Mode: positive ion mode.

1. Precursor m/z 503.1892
mass: 85.0649; intensity: 19; ion: C5H9O+
mass: 93.0698; intensity: 18; ion: C7H9+
mass: 95.0493; intensity: 17; ion: C6H7O+
mass: 95.0856; intensity: 19; ion: C7H11+
mass: 99.0442; intensity: 19; ion: C5H7O2+
mass: 107.0856; intensity: 21; ion: C8H11+
mass: 109.0649; intensity: 34; ion: C7H9O+
mass: 111.0804; intensity: 24; ion: C7H11O+
mass: 121.1011; intensity: 18
mass: 123.0805; intensity: 26
mass: 125.0963; intensity: 17
mass: 133.1010; intensity: 16
mass: 135.0805; intensity: 18
mass: 149.0960; intensity: 21
mass: 165.0912; intensity: 16; ion: C10H13O2+
mass: 219.0997; intensity: 25; ion: C11H16NaO3+
mass: 459.1988; intensity: 50; ion: C23H32NaO8+ loss of CO2
mass: 503.1882; intensity: 100; ion: C24H32NaO10+ (precursor)
ID: Best ion formula, uncertain: C24H32NaO10+. (p = 0.69). RT 613 s.

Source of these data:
Source given for the study: environmental samples
MS platform: Q Exactive
Preparation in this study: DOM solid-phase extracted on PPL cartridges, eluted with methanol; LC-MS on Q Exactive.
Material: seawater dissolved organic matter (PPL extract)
Extract: PPL solid-phase extraction, methanol
Setting: water depth 10 m
Data set: DOM - Patagonia Fjord
Accession: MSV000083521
